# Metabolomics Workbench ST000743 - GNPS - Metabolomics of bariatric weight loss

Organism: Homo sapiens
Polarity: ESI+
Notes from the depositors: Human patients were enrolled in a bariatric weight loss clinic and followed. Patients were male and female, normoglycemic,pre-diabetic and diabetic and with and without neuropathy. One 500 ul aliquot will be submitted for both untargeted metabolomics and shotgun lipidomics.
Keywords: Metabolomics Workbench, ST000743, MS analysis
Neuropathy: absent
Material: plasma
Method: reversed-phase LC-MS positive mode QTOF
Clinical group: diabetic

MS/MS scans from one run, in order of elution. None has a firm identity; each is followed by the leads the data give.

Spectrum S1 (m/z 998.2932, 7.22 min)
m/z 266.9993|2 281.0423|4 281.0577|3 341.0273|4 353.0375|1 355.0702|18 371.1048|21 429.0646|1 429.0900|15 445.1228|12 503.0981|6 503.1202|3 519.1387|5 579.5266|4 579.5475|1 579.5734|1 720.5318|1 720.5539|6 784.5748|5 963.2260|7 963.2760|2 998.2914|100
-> Likely siloxane background ion. This scan alone may not settle the call. Estimated probability 0.93.

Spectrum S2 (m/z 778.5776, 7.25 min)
m/z 354.2760|1 361.2758|2 387.2905|12[C25H39O3+] 389.3055|5[C25H41O3+] 390.2787|2 392.2917|5[C20H43NO4P+] 418.3106|2 510.2996|1 579.5356|4[C37H71O4+] 637.5552|43[C43H73O3+] 720.5582|3 760.5605|1 778.5773|100[C45H81NO7P+ precursor]
-> Tentatively the lipid PE O-40:6 (C45H80NO7P, [M+H]+). Estimated probability 0.53.

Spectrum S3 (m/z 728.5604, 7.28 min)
m/z 263.2359|2 294.3157|5[C20H40N+] 306.2813|1 307.3001|5[C21H39O+] 337.2740|88[C21H37O3+] 339.2897|5[C21H39O3+] 390.2777|3 392.2927|59 460.2821|8[C23H43NO6P+] 466.3281|2 569.5271|2 587.5405|34[C39H71O3+] 710.5489|5[C41H77NO6P+ loss of H2O] 726.2399|2 728.5579|100[C41H79NO7P+ precursor]
-> Tentatively the lipid PE O-36:3 (C41H78NO7P, [M+H]+). Estimated probability 0.52.

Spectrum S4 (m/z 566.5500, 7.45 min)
m/z 59.0626|1 224.2415|4 236.2356|20[C16H30N+] 241.1062|1 252.2694|5[C17H34N+] 254.2445|5 264.2675|24[C18H34N+] 282.2759|4 449.3993|1 493.3953|5 518.5092|1 518.5394|1 530.5141|3 530.5306|5[C36H68NO+ loss of 2 H2O] 530.5673|1 548.5424|100[C36H70NO2+ loss of H2O] 549.4677|1 549.5203|1 549.5521|2 566.5521|23[C36H72NO3+ precursor]
-> Tentatively the lipid Cer 36:1;O2 (C36H71NO3, [M+H]+). Estimated probability 0.64.

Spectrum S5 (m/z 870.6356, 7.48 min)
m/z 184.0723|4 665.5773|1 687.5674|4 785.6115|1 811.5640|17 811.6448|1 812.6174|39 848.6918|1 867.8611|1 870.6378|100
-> Ion formula probably C50H90NNaO7P+.

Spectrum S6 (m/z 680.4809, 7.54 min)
m/z 327.0778|1 383.1424|3 439.2046|8[C26H32O4P+] 495.2662|21[C30H40O4P+] 551.3292|30[C34H48O4P+] 607.3921|49[C38H56O4P+ loss of C4H11N] 661.3365|2 663.4539|100[C42H64O4P+ loss of NH3] 680.4803|14[C42H67NO4P+ precursor]
-> Tentatively Tris(2,4-di-tert-butylphenyl)phosphate, CC(C)(C)c1ccc(OP(=O)(Oc2ccc(C(C)(C)C)cc2C(C)(C)C)Oc2ccc(C(C)(C)C)cc2C(C)(C)C)c(C(C)(C)C)c1 (C42H63O4P, [M+NH4]+). Class: Organic phosphoric acids and derivatives. Estimated probability 0.61.
Structure candidates for C42H63O4P [M+NH4]+, most likely first: 0.61 Tris(2,4-di-tert-butylphenyl)phosphate, CC(C)(C)c1ccc(OP(=O)(Oc2ccc(C(C)(C)C)cc2C(C)(C)C)Oc2ccc(C(C)(C)C)cc2C(C)(C)C)c(C(C)(C)C)c1; 0.04 tris(3,5-ditert-butylphenyl) phosphate, CC(C)(C)c1cc(OP(=O)(Oc2cc(C(C)(C)C)cc(C(C)(C)C)c2)Oc2cc(C(C)(C)C)cc(C(C)(C)C)c2)cc(C(C)(C)C)c1; 0.35 other

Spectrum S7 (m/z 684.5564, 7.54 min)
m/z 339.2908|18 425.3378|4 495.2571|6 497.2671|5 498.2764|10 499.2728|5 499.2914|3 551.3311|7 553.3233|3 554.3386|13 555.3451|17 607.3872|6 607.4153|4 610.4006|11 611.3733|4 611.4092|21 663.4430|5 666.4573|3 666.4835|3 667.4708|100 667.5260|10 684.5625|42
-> Ion formula probably C43H74NO5+. Much of the strong signal is not assigned to this ion.

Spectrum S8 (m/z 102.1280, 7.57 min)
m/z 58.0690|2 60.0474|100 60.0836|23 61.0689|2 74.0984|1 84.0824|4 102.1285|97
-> Ion formula probably C6H16N+.
